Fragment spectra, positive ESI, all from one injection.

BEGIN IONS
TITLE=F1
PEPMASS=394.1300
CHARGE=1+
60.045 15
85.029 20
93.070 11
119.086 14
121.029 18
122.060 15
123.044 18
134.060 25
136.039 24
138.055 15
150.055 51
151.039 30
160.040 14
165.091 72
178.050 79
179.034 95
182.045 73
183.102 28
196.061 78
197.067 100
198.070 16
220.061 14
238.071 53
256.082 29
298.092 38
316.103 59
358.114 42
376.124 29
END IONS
Low-mass fragments fit 119.086 C9H11+, 93.070 C7H9+, 85.029 C4H5O2+, 60.045 C2H6NO+. It comes off at 0.8 min.

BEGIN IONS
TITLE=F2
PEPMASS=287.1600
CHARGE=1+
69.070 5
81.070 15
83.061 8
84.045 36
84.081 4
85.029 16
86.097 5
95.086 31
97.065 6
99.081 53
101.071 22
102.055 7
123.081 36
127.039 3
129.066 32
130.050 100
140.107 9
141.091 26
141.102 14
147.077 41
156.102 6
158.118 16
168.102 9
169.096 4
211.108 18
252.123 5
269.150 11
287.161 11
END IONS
Likely formula C13H22N2O5 ([M+H]+, ion C13H23N2O5+). Likely class: Carboxylic acids and derivatives. (p = 0.80). It comes off at 0.8 min.
Peaks: m/z 69.070 C5H9+; m/z 81.070 C6H9+; m/z 83.061 C4H7N2+; m/z 84.045 C4H6NO+; m/z 85.029 C4H5O2+; m/z 86.097 C5H12N+; m/z 95.086 C7H11+ loss of C6H12N2O5; m/z 97.065 C6H9O+ loss of C7H14N2O4; m/z 99.081 C6H11O+ loss of C7H12N2O4; m/z 101.071 C4H9N2O+ loss of C9H14O4; m/z 102.055 C4H8NO2+ loss of C9H15NO3; m/z 123.081 C8H11O+ loss of C5H12N2O4; m/z 129.066 C5H9N2O2+ loss of C8H14O3; m/z 130.050 C5H8NO3+ loss of C8H15NO2; m/z 140.107 C8H14NO+ loss of C5H9NO4; m/z 141.091 C8H13O2+ loss of C5H10N2O3; m/z 141.102 C7H13N2O+ loss of C6H10O4; m/z 147.077 C5H11N2O3+ loss of C8H12O2; m/z 156.102 C8H14NO2+ loss of C5H9NO3; m/z 158.118 C8H16NO2+ loss of C5H7NO3; m/z 168.102 C9H14NO2+ loss of C4H9NO3; m/z 211.108 C10H15N2O3+ loss of C3H8O2; m/z 252.123 C13H18NO4+ loss of H2O + NH3; m/z 269.150 C13H21N2O4+ loss of H2O; m/z 287.161 precursor

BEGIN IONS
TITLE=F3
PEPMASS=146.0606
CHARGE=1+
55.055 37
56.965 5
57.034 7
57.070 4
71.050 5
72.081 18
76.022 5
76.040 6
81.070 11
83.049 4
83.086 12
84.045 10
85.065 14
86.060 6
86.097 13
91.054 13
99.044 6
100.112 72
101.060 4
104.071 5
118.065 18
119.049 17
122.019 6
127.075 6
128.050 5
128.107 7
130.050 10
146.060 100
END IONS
Best ion formula, uncertain: C9H8NO+. It comes off at 0.8 min.

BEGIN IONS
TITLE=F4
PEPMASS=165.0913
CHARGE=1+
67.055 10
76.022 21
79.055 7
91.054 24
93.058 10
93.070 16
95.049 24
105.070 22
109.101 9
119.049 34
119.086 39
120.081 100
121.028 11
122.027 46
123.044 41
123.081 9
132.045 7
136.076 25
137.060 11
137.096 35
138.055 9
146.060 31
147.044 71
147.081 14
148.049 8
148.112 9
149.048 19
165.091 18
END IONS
Losses from the precursor: CO to 137.096, C3H6 to 123.044, CH2O2 to 119.086, C2H6O to 119.049. Low-mass fragments fit 136.076 C8H10NO+, 123.081 C8H11O+, 120.081 C8H10N+, 119.086 C9H11+, 109.101 C8H13+, 105.070 C8H9+, 95.049 C6H7O+, 93.070 C7H9+, 91.054 C7H7+, 79.055 C6H7+, 67.055 C5H7+. It comes off at 0.8 min.

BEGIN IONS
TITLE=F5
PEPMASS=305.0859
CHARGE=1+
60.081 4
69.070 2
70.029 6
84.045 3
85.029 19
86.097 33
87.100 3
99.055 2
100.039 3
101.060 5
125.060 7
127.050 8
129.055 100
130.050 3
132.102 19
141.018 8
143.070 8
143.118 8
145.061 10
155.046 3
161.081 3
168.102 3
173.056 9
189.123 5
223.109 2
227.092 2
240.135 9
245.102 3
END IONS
Losses from the precursor: C6H8O6 to 129.055. Low-mass fragments fit 173.056 C6H9N2O4+, 145.061 C5H9N2O3+, 143.070 C7H11O3+, 127.050 C5H7N2O2+, 125.060 C7H9O2+, 86.097 C5H12N+, 85.029 C4H5O2+, 70.029 C3H4NO+. It comes off at 0.8 min.

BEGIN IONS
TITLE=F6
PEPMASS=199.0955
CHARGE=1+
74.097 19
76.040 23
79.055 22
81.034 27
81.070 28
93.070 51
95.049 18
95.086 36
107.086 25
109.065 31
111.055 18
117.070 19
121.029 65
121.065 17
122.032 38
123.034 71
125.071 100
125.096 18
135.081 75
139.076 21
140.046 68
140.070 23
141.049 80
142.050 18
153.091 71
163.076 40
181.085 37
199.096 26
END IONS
Likely formula C10H14O4 ([M+H]+, ion C10H15O4+). This scan alone may not settle the call. (p = 0.84). It comes off at 0.8 min.
Peaks: m/z 79.055 C6H7+ loss of C4H8O4; m/z 81.034 C5H5O+ loss of C5H10O3; m/z 81.070 C6H9+ loss of C4H6O4; m/z 93.070 C7H9+ loss of C3H6O4; m/z 95.049 C6H7O+ loss of C4H8O3; m/z 95.086 C7H11+ loss of C3H4O4; m/z 107.086 C8H11+ loss of C2H4O4; m/z 109.065 C7H9O+ loss of C3H6O3; m/z 117.070 C9H9+ loss of CH6O4; m/z 121.029 C7H5O2+ loss of C3H10O2; m/z 121.065 C8H9O+ loss of C2H6O3; m/z 125.096 C8H13O+ loss of C2H2O3; m/z 135.081 C9H11O+ loss of CH2O2 + H2O; m/z 139.076 C8H11O2+ loss of C2H4O2; m/z 153.091 C9H13O2+ loss of CH2O2; m/z 163.076 C10H11O2+ loss of 2 H2O; m/z 181.085 C10H13O3+ loss of H2O; m/z 199.096 precursor

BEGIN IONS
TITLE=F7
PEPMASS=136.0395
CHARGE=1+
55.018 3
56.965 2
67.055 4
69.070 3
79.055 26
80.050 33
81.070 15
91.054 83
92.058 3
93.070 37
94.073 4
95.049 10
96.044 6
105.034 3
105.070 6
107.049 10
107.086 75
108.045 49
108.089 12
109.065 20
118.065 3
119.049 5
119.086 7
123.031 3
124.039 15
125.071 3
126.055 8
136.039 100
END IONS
Ion formula C7H6NO2+; adduct and structure open. It comes off at 0.8 min.

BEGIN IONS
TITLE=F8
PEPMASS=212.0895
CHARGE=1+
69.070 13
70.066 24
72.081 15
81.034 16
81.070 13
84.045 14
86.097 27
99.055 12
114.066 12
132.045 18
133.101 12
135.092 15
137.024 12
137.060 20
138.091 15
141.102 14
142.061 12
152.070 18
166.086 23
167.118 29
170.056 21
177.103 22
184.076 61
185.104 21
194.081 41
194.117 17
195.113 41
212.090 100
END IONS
Low-mass fragments fit 142.061 C5H8N3O2+, 135.092 C8H11N2+, 86.097 C5H12N+, 84.045 C4H6NO+, 81.070 C6H9+, 72.081 C4H10N+, 70.066 C4H8N+, 69.070 C5H9+. It comes off at 0.9 min.

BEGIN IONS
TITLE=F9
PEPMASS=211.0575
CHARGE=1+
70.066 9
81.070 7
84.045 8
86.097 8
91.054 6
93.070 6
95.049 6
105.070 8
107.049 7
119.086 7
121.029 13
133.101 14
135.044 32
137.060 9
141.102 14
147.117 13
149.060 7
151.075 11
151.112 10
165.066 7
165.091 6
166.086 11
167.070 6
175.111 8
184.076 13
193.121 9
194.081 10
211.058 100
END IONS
Low-mass fragments fit 95.049 C6H7O+, 81.070 C6H9+. It comes off at 0.8 min.

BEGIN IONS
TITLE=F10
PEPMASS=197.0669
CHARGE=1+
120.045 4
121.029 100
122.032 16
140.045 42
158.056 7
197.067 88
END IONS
Ion formula C7H9N4O3+; adduct and structure open. It comes off at 0.8 min.

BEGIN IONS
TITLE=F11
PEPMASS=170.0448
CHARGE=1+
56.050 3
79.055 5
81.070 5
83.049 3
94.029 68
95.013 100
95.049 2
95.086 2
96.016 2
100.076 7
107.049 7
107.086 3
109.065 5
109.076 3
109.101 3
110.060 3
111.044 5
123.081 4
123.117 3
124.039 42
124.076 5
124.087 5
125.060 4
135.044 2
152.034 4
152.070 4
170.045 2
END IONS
Tentatively N-(2-furoyl)glycine, O=C(O)CNC(=O)c1ccco1 (C7H7NO4, [M+H]+). (p = 0.58). It comes off at 0.7 min.
Peaks: m/z 79.055 C6H7+ loss of CHNO4; m/z 94.029 C5H4NO+ loss of C2H4O3; m/z 95.013 C5H3O2+ loss of C2H5NO2; m/z 111.044 C6H7O2+ loss of CHNO2; m/z 124.039 C6H6NO2+ loss of CH2O2; m/z 152.034 C7H6NO3+ loss of H2O; m/z 170.045 precursor
Candidates for C7H7NO4 [M+H]+, with the chance of each: N-(2-furoyl)glycine, O=C(O)CNC(=O)c1ccco1 58%; other 42%

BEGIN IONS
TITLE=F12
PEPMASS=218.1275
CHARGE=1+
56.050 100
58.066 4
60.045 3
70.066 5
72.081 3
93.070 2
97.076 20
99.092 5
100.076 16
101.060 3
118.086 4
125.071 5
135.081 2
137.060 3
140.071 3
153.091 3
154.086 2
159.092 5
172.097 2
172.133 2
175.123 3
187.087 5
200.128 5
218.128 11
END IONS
Tentatively Noramidopyrine, CNc1c(C)n(C)n(-c2ccccc2)c1=O or a related isomer (C12H15N3O, [M+H]+). (p = 0.64). It comes off at 0.9 min.
Peaks: m/z 56.050 C3H6N+ loss of C9H10N2O; m/z 58.066 C3H8N+ loss of C9H8N2O; m/z 70.066 C4H8N+ loss of C8H8N2O; m/z 97.076 C5H9N2+ loss of C7H7NO; m/z 99.092 C5H11N2+ loss of C7H5NO; m/z 100.076 C5H10NO+ loss of C7H6N2; m/z 125.071 C6H9N2O+ loss of C6H7N; m/z 159.092 C10H11N2+ loss of C2H5NO; m/z 187.087 C11H11N2O+ loss of CH5N; m/z 218.128 precursor
Candidates for C12H15N3O [M+H]+, with the chance of each: Noramidopyrine, CNc1c(C)n(C)n(-c2ccccc2)c1=O 16%; other 84%

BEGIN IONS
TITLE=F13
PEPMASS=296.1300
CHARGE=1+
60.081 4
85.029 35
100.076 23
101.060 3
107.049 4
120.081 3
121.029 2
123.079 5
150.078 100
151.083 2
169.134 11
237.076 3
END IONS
Low-mass fragments fit 150.078 C6H8N5+, 100.076 C5H10NO+, 85.029 C4H5O2+. It comes off at 0.8 min.

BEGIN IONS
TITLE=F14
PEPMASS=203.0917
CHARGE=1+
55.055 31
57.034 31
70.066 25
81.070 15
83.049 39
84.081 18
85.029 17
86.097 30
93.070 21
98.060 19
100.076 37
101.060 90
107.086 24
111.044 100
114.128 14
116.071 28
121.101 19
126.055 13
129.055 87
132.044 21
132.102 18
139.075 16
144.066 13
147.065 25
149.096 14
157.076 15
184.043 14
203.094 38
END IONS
Losses from the precursor: CH2O2 + H2O to 139.075, C6H10O4 to 57.034. Low-mass fragments fit 157.076 C10H9N2+, 149.096 C10H13O+, 144.066 C6H10NO3+, 126.055 C6H8NO2+, 111.044 C6H7O2+, 101.060 C5H9O2+, 100.076 C5H10NO+, 98.060 C5H8NO+, 93.070 C7H9+, 85.029 C4H5O2+, 84.081 C5H10N+, 83.049 C5H7O+, 81.070 C6H9+, 70.066 C4H8N+, 57.034 C3H5O+, 55.055 C4H7+. It comes off at 0.7 min.

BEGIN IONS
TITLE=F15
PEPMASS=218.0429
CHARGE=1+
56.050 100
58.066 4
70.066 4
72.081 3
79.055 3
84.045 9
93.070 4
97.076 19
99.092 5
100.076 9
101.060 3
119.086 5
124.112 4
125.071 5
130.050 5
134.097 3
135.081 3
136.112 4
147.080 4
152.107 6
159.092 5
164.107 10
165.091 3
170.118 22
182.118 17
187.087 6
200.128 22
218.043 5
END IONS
Low-mass fragments fit 84.045 C4H6NO+, 56.050 C3H6N+. It comes off at 0.8 min.

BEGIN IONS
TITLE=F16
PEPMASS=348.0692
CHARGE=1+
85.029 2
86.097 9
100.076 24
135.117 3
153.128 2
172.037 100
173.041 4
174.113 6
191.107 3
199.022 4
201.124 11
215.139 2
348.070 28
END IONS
Likely formula C14H15NO8 ([M+Na]+, ion C14H15NNaO8+). Likely class: Organooxygen compounds. This scan alone may not settle the call. (p = 0.82). It comes off at 0.9 min.
Peaks: m/z 100.076 C5H10NO+; m/z 172.037 C8H7NNaO2+ loss of C6H8O6; m/z 199.022 C6H8NaO6+ loss of C8H7NO2; m/z 348.070 precursor

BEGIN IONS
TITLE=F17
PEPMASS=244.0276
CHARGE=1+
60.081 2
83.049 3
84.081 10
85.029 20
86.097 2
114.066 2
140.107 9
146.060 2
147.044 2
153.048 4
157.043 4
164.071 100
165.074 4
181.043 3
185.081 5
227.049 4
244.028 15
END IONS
Losses from the precursor: SO3 to 164.071. Tentative formulas, best first: C9H10NO5S+, score 0.70. The first would be C9H9NO5S as [M+H]+. Under C9H10NO5S+: assigned ions: 164.071 C9H10NO2+, 85.029 C4H5O2+. It comes off at 0.9 min.

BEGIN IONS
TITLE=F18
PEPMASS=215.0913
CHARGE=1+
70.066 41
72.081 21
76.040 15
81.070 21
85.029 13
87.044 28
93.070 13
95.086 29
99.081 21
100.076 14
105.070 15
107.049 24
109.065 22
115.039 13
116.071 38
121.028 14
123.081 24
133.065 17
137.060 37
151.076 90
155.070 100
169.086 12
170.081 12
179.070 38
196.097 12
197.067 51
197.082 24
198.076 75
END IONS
Losses from the precursor: H2O to 197.082, 2 H2O to 179.070, C2H4O2 to 155.070, CH2O2 + H2O to 151.076. Low-mass fragments fit 155.070 C8H11O3+, 123.081 C8H11O+, 115.039 C5H7O3+, 109.065 C7H9O+, 107.049 C7H7O+, 105.070 C8H9+, 99.081 C6H11O+, 95.086 C7H11+, 93.070 C7H9+, 87.044 C4H7O2+, 85.029 C4H5O2+, 81.070 C6H9+, 76.040 C2H6NO2+, 72.081 C4H10N+, 70.066 C4H8N+. It comes off at 0.8 min.

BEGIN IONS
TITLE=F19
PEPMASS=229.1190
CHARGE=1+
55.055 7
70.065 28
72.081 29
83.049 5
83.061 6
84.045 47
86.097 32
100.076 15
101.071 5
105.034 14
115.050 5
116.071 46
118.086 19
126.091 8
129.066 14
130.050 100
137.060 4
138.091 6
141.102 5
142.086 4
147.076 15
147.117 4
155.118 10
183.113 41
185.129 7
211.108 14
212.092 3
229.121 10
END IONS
Best ion formula, uncertain: C10H17N2O4+. Likely class: Carboxylic acids and derivatives. This scan alone may not settle the call. (p = 0.86). It comes off at 0.8 min.
Peaks: m/z 55.055 C4H7+ loss of C6H10N2O4; m/z 70.065 C4H8N+ loss of C6H9NO4; m/z 72.081 C4H10N+ loss of C6H7NO4; m/z 83.049 C5H7O+ loss of C5H10N2O3; m/z 83.061 C4H7N2+ loss of C6H10O4; m/z 84.045 C4H6NO+ loss of C6H11NO3; m/z 86.097 C5H12N+ loss of C5H5NO4; m/z 100.076 C5H10NO+ loss of C5H7NO3; m/z 101.071 C4H9N2O+ loss of C6H8O3; m/z 105.034 C7H5O+ loss of C3H12N2O3; m/z 115.050 C4H7N2O2+ loss of C6H10O2; m/z 116.071 C5H10NO2+ loss of C5H7NO2; m/z 118.086 C5H12NO2+ loss of C5H5NO2; m/z 126.091 C7H12NO+ loss of C3H5NO3; m/z 129.066 C5H9N2O2+ loss of C5H8O2; m/z 130.050 C5H8NO3+ loss of C5H9NO; m/z 138.091 C8H12NO+ loss of C2H5NO3; m/z 141.102 C7H13N2O+ loss of C3H4O3; m/z 142.086 C7H12NO2+ loss of C3H5NO2; m/z 147.076 C5H11N2O3+ loss of C5H6O; m/z 155.118 C8H15N2O+ loss of C2H2O3; m/z 183.113 C9H15N2O2+ loss of CH2O2; m/z 185.129 C9H17N2O2+ loss of CO2; m/z 211.108 C10H15N2O3+ loss of H2O; m/z 229.121 precursor

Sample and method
Sample origin: Homo sapiens
Instrument: Q Exactive
Extract: methanol
Method: C18 positive ESI, Q Exactive
Clinical group: healthy
Material: urine
Project: Amerindians UrbanizationGradient
Tags: feces, urine, skin, urban
